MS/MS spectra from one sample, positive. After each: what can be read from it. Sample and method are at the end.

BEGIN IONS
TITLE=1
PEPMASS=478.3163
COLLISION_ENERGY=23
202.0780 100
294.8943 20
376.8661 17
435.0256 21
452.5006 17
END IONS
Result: Candidate ion formulas, none certain: C27H44NO6+, score 0.13. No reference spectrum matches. RT 16.9 min.

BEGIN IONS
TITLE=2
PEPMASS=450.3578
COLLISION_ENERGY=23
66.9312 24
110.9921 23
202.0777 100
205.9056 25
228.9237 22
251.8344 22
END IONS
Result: Ion formula probably C27H48NO4+. Some main peaks are unassigned, so the spectrum may be mixed. RT 16.9 min.

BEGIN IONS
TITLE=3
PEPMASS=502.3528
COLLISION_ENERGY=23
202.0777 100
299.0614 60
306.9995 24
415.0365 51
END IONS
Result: Likely siloxane background ion. This scan alone may not settle the call. RT 16.9 min.

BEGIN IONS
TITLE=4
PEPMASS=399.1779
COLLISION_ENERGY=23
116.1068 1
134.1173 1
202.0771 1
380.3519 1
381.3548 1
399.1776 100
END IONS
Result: Ion formula probably C21H28NaO6+. This ion alone may not settle the call. RT 17.0 min.

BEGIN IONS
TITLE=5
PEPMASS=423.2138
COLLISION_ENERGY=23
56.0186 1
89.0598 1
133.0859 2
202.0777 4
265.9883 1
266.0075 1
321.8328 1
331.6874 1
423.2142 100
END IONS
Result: Candidate ion formulas, none certain: C24H32NaO5+, score 0.29. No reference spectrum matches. RT 17.0 min.

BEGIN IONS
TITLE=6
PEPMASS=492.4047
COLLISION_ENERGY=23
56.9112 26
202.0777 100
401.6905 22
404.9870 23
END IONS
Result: Ion formula probably C30H54NO4+. This scan alone may not settle the call. RT 17.0 min.

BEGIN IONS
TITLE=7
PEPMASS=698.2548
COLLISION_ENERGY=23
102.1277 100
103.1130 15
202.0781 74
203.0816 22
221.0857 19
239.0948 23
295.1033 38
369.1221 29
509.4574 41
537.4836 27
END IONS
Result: Formula: undetermined. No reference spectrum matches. The spectrum may be mixed. RT 16.9 min.

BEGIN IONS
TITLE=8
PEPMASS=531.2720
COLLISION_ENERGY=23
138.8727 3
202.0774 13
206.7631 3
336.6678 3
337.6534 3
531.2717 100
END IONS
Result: Candidate ion formulas, none certain: C26H44O9P+, score 0.12. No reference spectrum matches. The spectrum may be mixed. RT 17.0 min.

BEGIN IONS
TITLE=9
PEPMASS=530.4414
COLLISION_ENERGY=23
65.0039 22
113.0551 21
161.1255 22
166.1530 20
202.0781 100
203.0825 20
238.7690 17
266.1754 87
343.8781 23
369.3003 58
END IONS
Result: Ion formula probably C30H60NO6+. This scan alone may not settle the call. RT 17.0 min.

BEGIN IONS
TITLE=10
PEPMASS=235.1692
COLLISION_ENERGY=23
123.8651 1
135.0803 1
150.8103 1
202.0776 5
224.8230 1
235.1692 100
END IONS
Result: Ion formula probably C15H23O2+. This scan alone may not settle the call. RT 16.9 min.

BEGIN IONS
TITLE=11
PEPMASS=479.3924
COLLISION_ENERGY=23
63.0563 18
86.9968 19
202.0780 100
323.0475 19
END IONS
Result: Ion formula probably C29H52NO4+. The selected precursor is its M+1 isotope peak. The spectrum may be mixed. RT 16.9 min.

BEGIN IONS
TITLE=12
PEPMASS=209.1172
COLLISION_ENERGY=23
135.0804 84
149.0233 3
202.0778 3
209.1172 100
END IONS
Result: C12H17O3+; most likely C12H16O3 as [M+H]+. No structure assigned. RT 17.0 min.
Peak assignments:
m/z 135.0804 C9H11O+ loss of C3H6O2
m/z 209.1172 C12H17O3+ precursor

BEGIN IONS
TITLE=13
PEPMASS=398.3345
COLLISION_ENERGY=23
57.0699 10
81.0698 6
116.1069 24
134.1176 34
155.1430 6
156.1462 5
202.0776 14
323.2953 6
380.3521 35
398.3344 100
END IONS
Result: The ion is C24H45O4+. The selected precursor is its M+1 isotope peak. RT 17.0 min.

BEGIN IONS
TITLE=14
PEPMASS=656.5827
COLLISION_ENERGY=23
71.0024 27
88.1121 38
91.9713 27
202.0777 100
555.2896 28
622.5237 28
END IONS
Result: Ion formula probably C39H78NO6+. This scan alone may not settle the call. RT 17.0 min.

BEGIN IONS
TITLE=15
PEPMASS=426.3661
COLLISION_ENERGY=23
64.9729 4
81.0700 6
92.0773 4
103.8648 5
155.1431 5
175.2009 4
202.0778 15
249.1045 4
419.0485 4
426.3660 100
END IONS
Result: The ion is C26H49O4+. The selected precursor is its M+1 isotope peak. RT 17.0 min.

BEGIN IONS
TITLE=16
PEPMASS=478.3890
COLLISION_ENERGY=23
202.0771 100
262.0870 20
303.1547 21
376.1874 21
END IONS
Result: Ion formula probably C29H52NO4+. The spectrum may be mixed. RT 16.9 min.

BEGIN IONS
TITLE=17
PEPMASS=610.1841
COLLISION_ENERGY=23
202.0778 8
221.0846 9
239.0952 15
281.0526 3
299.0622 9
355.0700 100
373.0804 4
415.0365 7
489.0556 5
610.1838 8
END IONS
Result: Likely siloxane background ion. RT 16.9 min.

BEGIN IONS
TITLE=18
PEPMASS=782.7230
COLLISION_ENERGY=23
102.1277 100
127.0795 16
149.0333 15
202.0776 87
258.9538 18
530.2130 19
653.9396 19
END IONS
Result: Ion formula probably C48H96NO6+. RT 17.0 min.

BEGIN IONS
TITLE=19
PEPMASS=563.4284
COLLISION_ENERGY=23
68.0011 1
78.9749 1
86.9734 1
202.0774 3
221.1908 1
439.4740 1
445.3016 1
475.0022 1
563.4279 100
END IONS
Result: The ion is C32H60NaO6+. This ion alone may not settle the call. RT 16.9 min.

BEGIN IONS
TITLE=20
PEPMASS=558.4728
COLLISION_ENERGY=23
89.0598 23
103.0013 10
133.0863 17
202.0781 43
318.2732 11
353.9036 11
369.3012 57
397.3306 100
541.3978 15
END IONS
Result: Ion formula probably C32H64NO6+. RT 17.0 min.

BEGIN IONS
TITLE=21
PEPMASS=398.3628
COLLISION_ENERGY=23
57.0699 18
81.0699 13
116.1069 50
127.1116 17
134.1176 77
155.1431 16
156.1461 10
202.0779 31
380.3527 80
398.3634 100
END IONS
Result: Tentatively the lipid FA 18:1 amide of diisopropanolamine (C24H47NO3, [M+H]+). RT 16.9 min.
Peak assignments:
m/z 57.0699 C4H9+
m/z 81.0699 C6H9+
m/z 116.1069 C6H14NO+
m/z 127.1116 C8H15O+
m/z 134.1176 C6H16NO2+
m/z 155.1431 C10H19O+
m/z 380.3527 C24H46NO2+ loss of H2O
m/z 398.3634 C24H48NO3+ precursor

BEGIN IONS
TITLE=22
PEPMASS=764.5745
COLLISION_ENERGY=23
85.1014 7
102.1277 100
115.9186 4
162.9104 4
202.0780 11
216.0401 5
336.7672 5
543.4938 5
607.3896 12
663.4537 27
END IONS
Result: Formula: undetermined. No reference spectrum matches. RT 17.0 min.

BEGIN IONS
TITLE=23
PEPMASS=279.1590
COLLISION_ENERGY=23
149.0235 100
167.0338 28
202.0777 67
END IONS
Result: C16H23O4+; most likely C16H22O4 as [M+H]+. No structure assigned. RT 16.9 min.
Candidates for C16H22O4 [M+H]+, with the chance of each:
Diisobutyl phthalate, CC(C)COC(=O)c1ccccc1C(=O)OCC(C)C (0.36)
Octyl hydrogen phthalate, CCCCCCCCOC(=O)c1ccccc1C(=O)O (0.04)
MEHP, CCCCC(CC)COC(=O)c1ccccc1C(=O)O (0.04)
something else (0.56)
Peak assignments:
m/z 149.0235 C8H5O3+
m/z 167.0338 C8H7O4+

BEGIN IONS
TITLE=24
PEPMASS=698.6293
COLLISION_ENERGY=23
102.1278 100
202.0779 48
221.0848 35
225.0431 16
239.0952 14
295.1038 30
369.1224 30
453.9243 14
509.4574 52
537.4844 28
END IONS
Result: The ion is C42H84NO6+. This scan alone may not settle the call. RT 16.9 min.

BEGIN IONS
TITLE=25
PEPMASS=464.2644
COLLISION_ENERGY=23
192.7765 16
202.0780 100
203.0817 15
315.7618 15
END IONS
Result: Ion formula probably C25H38NO7+. This ion alone may not settle the call. RT 16.9 min.

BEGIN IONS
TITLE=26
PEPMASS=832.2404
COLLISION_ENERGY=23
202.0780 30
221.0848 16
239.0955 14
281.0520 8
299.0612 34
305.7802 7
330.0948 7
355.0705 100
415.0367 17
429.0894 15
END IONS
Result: Likely siloxane background ion. RT 16.9 min.

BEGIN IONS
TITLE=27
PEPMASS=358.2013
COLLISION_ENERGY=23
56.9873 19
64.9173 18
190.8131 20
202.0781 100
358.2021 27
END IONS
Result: Ion formula probably C21H28NO4+. This scan alone may not settle the call. RT 17.0 min.

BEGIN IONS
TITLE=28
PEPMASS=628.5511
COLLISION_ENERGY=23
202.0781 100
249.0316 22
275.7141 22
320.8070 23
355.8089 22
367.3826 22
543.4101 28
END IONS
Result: Ion formula probably C37H74NO6+. This scan alone may not settle the call. RT 16.9 min.

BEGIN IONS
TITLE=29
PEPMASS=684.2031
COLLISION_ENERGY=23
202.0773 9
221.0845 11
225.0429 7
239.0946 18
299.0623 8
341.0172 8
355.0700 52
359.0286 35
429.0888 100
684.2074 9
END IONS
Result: Likely siloxane background ion. RT 17.0 min.

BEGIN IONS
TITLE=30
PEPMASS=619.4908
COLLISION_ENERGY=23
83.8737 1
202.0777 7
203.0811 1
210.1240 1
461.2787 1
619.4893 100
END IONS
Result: The ion is C36H68NaO6+. This ion alone may not settle the call. RT 16.9 min.

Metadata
Organism: Homo sapiens
MS platform: Thermo Orbitrap Exploris 240
Time: 24 hours post infection
Material: cultured fibroblast cells
Strain: HFF-hTERT fibroblasts
Treatment: HCMV infection (TB40/E-GFP)
Sample: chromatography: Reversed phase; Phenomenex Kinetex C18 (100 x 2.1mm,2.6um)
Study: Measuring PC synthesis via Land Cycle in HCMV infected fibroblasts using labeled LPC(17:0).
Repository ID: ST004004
